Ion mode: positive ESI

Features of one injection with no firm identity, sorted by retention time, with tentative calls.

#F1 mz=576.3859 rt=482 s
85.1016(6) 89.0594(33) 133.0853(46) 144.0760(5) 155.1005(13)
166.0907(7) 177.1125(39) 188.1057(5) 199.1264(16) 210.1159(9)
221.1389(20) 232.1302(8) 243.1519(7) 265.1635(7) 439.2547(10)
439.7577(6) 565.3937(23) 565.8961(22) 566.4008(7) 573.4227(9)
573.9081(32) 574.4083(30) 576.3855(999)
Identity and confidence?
Low-mass fragments fit 144.0760 C5H10N3O2+, 89.0594 C4H9O2+, 85.1016 C6H13+.

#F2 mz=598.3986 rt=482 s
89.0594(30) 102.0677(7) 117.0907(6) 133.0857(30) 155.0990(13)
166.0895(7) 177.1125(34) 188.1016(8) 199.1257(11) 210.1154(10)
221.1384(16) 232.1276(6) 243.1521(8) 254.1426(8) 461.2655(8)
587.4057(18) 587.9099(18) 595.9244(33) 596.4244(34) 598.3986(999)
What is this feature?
Low-mass fragments fit 133.0857 C6H13O3+, 117.0907 C6H13O2+, 89.0594 C4H9O2+.

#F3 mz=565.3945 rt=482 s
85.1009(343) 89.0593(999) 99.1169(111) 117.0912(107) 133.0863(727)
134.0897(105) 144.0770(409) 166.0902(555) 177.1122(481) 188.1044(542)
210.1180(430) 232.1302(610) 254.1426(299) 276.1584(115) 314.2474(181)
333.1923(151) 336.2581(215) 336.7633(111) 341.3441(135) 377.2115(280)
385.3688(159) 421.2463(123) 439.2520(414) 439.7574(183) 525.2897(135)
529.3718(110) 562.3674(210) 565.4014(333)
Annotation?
Neutral losses: 2 H2O to 529.3718. Low-mass fragments fit 133.0863 C6H13O3+, 117.0912 C6H13O2+, 99.1169 C7H15+, 89.0593 C4H9O2+, 85.1009 C6H13+.

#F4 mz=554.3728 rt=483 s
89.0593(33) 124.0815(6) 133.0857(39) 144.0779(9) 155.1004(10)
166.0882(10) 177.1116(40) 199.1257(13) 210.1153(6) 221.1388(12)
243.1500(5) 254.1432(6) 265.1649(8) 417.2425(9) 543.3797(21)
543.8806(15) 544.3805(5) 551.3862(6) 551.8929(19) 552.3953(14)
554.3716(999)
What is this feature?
Low-mass fragments fit 133.0857 C6H13O3+, 89.0593 C4H9O2+.

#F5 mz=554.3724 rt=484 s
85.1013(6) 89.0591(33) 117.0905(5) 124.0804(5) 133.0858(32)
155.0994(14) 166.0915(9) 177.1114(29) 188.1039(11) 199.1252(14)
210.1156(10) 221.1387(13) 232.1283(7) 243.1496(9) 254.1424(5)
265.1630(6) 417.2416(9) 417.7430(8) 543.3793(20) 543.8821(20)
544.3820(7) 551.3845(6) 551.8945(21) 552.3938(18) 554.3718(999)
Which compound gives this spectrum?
Low-mass fragments fit 133.0858 C6H13O3+, 89.0591 C4H9O2+, 85.1013 C6H13+.

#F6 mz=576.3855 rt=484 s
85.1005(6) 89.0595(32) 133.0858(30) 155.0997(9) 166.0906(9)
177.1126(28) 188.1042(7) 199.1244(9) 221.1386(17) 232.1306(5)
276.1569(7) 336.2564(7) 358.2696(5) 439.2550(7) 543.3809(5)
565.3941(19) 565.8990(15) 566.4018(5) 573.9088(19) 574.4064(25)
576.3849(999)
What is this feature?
Low-mass fragments fit 133.0858 C6H13O3+, 89.0595 C4H9O2+, 85.1005 C6H13+.

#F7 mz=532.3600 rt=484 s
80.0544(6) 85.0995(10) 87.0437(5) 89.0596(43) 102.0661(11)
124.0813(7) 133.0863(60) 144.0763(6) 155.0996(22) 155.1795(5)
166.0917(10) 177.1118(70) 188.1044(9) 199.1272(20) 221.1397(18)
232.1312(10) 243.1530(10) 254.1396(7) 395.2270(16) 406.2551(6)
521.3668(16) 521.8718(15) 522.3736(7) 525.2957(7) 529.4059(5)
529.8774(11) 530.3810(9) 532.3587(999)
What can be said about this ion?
Low-mass fragments fit 155.1795 C11H23+, 144.0763 C5H10N3O2+, 133.0863 C6H13O3+, 102.0661 C3H8N3O+, 89.0596 C4H9O2+, 87.0437 C4H7O2+.

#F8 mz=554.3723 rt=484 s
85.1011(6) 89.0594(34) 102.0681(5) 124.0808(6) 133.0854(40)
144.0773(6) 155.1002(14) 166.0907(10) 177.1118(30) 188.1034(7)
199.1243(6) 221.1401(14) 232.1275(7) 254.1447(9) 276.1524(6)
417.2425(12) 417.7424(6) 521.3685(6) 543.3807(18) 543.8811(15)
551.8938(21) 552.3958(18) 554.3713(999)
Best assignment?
Low-mass fragments fit 89.0594 C4H9O2+, 85.1011 C6H13+.

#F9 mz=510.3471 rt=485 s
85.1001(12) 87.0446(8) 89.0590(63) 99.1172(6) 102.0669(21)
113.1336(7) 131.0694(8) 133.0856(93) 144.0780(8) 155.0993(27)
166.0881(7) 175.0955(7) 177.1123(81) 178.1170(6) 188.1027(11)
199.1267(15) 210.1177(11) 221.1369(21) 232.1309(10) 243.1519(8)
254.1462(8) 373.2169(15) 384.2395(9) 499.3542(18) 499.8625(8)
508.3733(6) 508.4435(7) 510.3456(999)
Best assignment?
Tentative composition C25H54NO5P2+. This scan alone may not settle the call.

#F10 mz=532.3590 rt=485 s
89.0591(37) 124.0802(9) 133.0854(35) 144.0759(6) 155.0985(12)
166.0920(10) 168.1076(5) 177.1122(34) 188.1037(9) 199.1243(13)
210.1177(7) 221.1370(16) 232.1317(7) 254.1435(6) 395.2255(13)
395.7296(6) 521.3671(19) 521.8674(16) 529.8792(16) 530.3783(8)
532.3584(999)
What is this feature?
Low-mass fragments fit 144.0759 C5H10N3O2+, 89.0591 C4H9O2+.

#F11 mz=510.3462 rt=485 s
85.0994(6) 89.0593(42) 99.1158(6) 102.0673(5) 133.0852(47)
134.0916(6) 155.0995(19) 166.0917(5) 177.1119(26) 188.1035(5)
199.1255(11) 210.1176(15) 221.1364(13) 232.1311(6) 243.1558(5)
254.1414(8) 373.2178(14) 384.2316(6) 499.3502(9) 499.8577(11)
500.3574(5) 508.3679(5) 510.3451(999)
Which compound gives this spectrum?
Tentative composition C25H54NO5P2+. This scan alone may not settle the call.

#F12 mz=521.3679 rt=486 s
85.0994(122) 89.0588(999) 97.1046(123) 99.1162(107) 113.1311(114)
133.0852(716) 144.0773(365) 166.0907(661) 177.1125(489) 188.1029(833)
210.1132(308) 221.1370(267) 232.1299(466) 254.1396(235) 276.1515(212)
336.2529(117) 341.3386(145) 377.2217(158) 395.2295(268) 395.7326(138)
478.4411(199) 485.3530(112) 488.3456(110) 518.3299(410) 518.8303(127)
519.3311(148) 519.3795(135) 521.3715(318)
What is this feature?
Low-mass fragments fit 99.1162 C7H15+, 89.0588 C4H9O2+.

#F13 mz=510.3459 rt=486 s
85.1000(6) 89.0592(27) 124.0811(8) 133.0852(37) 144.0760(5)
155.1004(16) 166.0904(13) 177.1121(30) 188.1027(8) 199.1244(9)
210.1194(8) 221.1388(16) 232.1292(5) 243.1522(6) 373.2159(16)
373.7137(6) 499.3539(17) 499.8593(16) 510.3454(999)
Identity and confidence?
Tentative composition C25H54NO5P2+. This scan alone may not settle the call.

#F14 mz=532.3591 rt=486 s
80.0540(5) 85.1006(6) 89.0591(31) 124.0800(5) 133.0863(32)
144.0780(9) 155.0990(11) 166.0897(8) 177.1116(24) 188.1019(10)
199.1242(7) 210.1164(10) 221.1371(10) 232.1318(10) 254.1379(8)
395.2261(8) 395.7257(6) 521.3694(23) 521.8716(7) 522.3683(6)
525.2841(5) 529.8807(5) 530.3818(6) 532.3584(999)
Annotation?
Low-mass fragments fit 133.0863 C6H13O3+, 89.0591 C4H9O2+, 85.1006 C6H13+. Ranked ion formulas (unconfirmed): C26H50N3O8+ (score 0.10, explains 56%).

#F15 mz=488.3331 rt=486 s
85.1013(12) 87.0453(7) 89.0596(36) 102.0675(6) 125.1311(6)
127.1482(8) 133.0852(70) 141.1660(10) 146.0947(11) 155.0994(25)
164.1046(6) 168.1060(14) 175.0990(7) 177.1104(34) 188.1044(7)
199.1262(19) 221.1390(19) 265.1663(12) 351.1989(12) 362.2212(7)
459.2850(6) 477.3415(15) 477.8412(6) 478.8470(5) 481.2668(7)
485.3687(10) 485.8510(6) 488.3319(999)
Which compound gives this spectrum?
Low-mass fragments fit 127.1482 C9H19+, 89.0596 C4H9O2+, 85.1013 C6H13+.

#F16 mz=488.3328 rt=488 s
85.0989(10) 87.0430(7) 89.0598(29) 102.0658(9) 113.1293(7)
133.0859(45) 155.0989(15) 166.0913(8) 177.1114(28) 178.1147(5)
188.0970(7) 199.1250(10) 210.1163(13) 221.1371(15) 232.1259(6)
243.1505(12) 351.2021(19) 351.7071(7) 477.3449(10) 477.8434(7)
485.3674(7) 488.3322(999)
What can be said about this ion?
Low-mass fragments fit 133.0859 C6H13O3+, 102.0658 C3H8N3O+, 89.0598 C4H9O2+.

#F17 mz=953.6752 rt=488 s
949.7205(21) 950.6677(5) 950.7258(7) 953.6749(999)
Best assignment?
Ion formula C48H98NaO16+; adduct and structure open. Another ion of the same compound would help confirm this.

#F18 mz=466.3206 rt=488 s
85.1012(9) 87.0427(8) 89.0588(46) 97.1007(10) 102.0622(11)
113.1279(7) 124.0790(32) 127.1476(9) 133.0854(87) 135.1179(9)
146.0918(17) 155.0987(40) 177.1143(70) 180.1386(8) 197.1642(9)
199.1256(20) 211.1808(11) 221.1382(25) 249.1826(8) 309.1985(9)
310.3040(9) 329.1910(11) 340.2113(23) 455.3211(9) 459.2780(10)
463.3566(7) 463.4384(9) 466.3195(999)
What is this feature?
Low-mass fragments fit 146.0918 C5H12N3O2+, 127.1476 C9H19+, 97.1007 C7H13+, 85.1012 C6H13+.

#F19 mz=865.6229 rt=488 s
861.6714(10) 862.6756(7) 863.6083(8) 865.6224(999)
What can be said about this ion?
Tentative composition C44H90NaO14+. Another ion of the same compound would help confirm this.
